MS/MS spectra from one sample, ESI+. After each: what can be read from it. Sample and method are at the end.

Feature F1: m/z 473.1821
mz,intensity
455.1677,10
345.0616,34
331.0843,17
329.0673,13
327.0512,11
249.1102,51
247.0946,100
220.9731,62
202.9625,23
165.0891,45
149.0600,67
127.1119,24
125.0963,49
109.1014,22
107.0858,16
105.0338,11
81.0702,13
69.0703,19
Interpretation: By mass alone: 127.1119 C8H15O+, 125.0963 C8H13O+, 109.1014 C8H13+, 107.0858 C8H11+, 81.0702 C6H9+, 69.0703 C5H9+. Ranked ion formulas (unconfirmed): C23H31ClN2NaO5+ (97% of fragment height). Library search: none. Eluted at 3.0 min.

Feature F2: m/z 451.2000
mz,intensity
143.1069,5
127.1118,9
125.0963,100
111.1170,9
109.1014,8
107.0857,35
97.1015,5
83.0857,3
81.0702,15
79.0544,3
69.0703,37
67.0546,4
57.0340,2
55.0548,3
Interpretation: By mass alone: 127.1118 C8H15O+, 125.0963 C8H13O+, 111.1170 C8H15+, 109.1014 C8H13+, 107.0857 C8H11+, 97.1015 C7H13+, 81.0702 C6H9+, 69.0703 C5H9+. Ranked ion formulas (unconfirmed): C20H35O9S+ (100% of fragment height). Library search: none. Eluted at 3.0 min.

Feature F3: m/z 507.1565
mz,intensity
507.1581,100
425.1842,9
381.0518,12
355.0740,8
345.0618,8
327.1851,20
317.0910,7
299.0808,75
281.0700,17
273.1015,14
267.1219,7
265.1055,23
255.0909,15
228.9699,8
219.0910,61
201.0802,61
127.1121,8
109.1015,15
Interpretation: By mass alone: 127.1121 C8H15O+, 109.1015 C8H13+. Formula: undetermined. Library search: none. Eluted at 3.1 min.

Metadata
Organism or sample type: Homo sapiens
Instrument: Q Exactive
Study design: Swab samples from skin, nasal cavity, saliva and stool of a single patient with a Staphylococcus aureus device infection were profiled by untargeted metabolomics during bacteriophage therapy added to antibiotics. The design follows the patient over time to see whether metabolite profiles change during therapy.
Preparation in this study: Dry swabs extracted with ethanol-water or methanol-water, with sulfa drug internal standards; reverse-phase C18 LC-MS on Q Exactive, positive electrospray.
Clinical group: Staphylococcus aureus device infection
Extract: ethanol-water (9:1)
Material: feces swab
Time: day 6
Treatment: bacteriophage therapy with antibiotics
Method: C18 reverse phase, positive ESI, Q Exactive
Dataset: Bacteriophage
Tags: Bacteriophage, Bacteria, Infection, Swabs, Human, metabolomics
